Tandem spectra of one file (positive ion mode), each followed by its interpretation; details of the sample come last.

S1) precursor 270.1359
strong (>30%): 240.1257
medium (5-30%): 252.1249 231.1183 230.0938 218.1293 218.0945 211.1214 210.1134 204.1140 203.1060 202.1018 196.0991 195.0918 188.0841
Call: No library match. No formula scored well. Precursor loses CH2O to 240.1257, C2H4O2 to 210.1134. Retention 7.8 min.

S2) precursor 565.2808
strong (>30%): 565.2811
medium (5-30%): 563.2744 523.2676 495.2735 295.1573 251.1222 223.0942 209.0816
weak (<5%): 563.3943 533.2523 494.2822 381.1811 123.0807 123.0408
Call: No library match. No formula scored well. Precursor loses CH4O to 533.2523, C2H2O to 523.2676. Retention 7.9 min.

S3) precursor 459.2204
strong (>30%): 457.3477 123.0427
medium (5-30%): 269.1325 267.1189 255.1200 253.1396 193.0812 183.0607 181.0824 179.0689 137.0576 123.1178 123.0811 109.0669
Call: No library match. No formula scored well. Small ions: 123.1178 C9H15+. Retention 7.9 min.

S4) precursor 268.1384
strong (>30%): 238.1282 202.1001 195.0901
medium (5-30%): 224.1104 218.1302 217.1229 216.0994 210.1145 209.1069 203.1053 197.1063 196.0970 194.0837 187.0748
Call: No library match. No formula scored well. Precursor loses CH2O to 238.1282. Retention 8.2 min.

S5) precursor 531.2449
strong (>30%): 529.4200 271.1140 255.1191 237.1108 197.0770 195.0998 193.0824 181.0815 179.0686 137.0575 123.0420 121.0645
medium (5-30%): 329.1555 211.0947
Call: Best ion formula, uncertain: C25H39O12+. This scan alone may not settle the call. Much of the strong signal is not assigned to this ion. Retention 8.6 min.

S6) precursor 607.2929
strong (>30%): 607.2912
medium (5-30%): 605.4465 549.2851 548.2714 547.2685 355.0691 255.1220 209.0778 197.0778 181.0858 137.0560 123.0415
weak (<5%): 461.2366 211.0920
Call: Best ion formula, uncertain: C36H39N4O5+. This scan alone may not settle the call. Estimated probability 0.72. Retention 8.8 min.
Assigned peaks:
  355.0691 C21H11N2O4+
  461.2366 C30H29N4O+
  547.2685 C34H35N4O3+
  549.2851 C34H37N4O3+
  607.2912 precursor

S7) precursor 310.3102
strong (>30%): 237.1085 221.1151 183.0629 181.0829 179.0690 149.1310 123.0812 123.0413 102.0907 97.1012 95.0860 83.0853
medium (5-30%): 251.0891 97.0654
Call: Best ion formula, uncertain: C20H40NO+. This scan alone may not settle the call. Retention 9.2 min.

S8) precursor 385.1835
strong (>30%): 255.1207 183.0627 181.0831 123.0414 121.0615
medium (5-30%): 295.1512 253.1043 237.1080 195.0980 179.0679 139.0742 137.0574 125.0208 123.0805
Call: Best ion formula, uncertain: C17H30NaO8+. Estimated probability 0.60. Retention 9.4 min.
Assigned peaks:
  123.0805 C8H11O+
  125.0208 C4H6NaO3+
  253.1043 C11H18NaO5+

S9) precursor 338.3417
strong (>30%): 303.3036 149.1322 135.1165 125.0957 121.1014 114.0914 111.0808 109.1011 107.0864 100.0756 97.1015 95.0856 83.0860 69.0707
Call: C22H44NO+; most likely C22H43NO as [M+H]+. No structure assigned. Likely class: Fatty Acyls. Estimated probability 0.96. Retention 9.6 min.
Assigned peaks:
  69.0707 C5H9+
  83.0860 C6H11+
  95.0856 C7H11+
  97.1015 C7H13+
  100.0756 C5H10NO+
  107.0864 C8H11+
  109.1011 C8H13+
  111.0808 C7H11O+
  114.0914 C6H12NO+
  121.1014 C9H13+
  125.0957 C8H13O+
  135.1165 C10H15+
  149.1322 C11H17+
  303.3036 C22H39+

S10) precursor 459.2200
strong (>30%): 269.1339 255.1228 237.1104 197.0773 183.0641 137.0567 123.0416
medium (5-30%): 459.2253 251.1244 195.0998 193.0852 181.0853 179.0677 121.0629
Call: Best ion formula, uncertain: C20H36NaO10+. This ion alone may not settle the call. Estimated probability 0.81. Retention 9.7 min.
Assigned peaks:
  251.1244 C12H20NaO4+
  459.2253 precursor

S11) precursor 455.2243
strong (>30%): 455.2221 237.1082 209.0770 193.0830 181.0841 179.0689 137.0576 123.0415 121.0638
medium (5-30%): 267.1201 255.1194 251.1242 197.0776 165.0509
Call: C21H36NaO9+; most likely C21H36O9 as [M+Na]+. No structure assigned. This scan alone may not settle the call. Estimated probability 0.75. Retention 9.7 min.
Assigned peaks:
  251.1242 C12H20NaO4+
  455.2221 precursor

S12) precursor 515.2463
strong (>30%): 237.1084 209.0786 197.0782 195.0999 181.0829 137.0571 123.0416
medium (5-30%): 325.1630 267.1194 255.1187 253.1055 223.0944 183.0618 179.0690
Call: Best ion formula, uncertain: C23H40NaO11+. This scan alone may not settle the call. Estimated probability 0.69. Retention 9.9 min.

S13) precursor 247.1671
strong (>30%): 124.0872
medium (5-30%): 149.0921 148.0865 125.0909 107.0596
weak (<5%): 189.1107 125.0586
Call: Best ion formula, uncertain: C12H19N6+. Estimated probability 0.74. Retention 9.9 min.
Assigned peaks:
  107.0596 C6H7N2+
  124.0872 C6H10N3+
  148.0865 C8H10N3+

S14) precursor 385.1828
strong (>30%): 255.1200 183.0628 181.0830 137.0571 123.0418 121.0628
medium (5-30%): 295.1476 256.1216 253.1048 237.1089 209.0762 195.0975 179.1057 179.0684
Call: Best ion formula, uncertain: C17H30NaO8+. Estimated probability 0.60. Retention 9.9 min.
Assigned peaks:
  253.1048 C11H18NaO5+

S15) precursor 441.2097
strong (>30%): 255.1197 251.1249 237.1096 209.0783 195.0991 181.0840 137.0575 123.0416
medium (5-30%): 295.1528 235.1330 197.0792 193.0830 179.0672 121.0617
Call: C20H34NaO9+; most likely C20H34O9 as [M+Na]+. No structure assigned. This scan alone may not settle the call. Estimated probability 0.79. Retention 9.9 min.
Assigned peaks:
  251.1249 C12H20NaO4+

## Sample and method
Sample origin: Ceratotherium simum simum
Acquired on: maXis
Preparation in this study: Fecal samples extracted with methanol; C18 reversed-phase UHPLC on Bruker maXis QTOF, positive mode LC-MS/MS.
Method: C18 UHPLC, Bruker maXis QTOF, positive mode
Material: feces
Extract: methanol
Project: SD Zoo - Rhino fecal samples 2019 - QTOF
